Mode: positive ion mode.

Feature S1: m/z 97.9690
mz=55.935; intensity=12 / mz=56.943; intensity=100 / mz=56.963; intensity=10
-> Reads as inorganic or metal-containing ion. Estimated probability 0.80.

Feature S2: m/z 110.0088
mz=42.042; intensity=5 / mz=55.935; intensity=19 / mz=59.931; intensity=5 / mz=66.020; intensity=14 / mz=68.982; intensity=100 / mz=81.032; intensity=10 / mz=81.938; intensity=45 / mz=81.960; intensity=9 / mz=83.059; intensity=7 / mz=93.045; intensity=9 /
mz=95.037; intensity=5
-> Reads as inorganic or metal-containing ion. Estimated probability 0.80.

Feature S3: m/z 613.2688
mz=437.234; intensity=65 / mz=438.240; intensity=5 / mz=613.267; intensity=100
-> C24H46NaO16+; most likely C24H46O16 as [M+Na]+. No structure assigned. Class: Organooxygen compounds. This ion alone may not settle the call. Estimated probability 0.87.
Annotated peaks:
  613.267 precursor
  437.234 C18H38NaO10+ (loss of C6H8O6)

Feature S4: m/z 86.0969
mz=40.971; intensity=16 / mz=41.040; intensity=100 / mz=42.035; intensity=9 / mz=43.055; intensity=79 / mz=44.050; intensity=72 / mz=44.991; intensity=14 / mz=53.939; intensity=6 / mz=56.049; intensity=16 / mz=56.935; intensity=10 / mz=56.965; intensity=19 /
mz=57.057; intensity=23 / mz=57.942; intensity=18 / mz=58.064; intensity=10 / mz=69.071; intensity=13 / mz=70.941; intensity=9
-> Ion formula probably C5H12N+. This spectrum alone may not be enough to confirm it. Estimated probability 0.84.
Annotated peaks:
  58.064 C3H8N+ (loss of C2H4)
  56.049 C3H6N+ (loss of C2H6)
  44.050 C2H6N+ (loss of C3H6)
  43.055 C3H7+ (loss of C2H5N)
  42.035 C2H4N+ (loss of C3H8)
  41.040 C3H5+ (loss of C2H7N)
Structure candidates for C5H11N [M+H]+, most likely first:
  1-propylaziridine, CCCN1CC1, p=0.04
  3-methylbutan-1-imine, CC(C)CC=N, p=0.03
  pentan-2-imine, CCCC(C)=N, p=0.03
  not listed, p=0.90

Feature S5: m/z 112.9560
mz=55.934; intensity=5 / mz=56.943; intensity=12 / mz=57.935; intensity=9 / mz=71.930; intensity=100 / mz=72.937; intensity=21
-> Reads as inorganic or metal-containing ion. Estimated probability 0.80.

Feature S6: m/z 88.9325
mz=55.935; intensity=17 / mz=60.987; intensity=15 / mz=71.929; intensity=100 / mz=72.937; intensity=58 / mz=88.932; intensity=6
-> Reads as inorganic or metal-containing ion. Estimated probability 0.80.

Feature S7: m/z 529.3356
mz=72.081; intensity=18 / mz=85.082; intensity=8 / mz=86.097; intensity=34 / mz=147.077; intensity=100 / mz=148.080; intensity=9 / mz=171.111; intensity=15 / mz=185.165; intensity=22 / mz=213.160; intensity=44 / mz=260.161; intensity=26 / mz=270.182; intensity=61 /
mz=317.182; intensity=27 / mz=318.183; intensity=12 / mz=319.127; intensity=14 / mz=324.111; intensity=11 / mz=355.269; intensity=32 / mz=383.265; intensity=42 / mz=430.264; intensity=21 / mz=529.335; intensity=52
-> C24H45N6O7+; most likely C24H44N6O7 as [M+H]+. No structure assigned. Class: Polypeptides. Estimated probability 0.87.
Annotated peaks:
  529.335 precursor
  430.264 C19H36N5O6+ (loss of C5H9NO)
  383.265 C19H35N4O4+ (loss of C5H10N2O3)
  355.269 C18H35N4O3+ (loss of C6H10N2O4)
  317.182 C13H25N4O5+
  260.161 C11H22N3O4+
  213.160 C11H21N2O2+
  185.165 C10H21N2O+
  147.077 C5H11N2O3+
  86.097 C5H12N+
  72.081 C4H10N+

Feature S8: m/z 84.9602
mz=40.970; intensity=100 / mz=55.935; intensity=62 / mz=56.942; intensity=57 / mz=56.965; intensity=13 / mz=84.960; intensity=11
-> Reads as inorganic or metal-containing ion. Estimated probability 0.80.

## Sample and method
Source: Homo sapiens
MS platform: 6545 Q-TOF LC/MS
Dose: 25 uL injection
Title: Metabolomics Workbench ST001753 - GNPS Modifying Chromatography Conditions for Improved Unknown Feature Identification in Untargeted Metabolomics
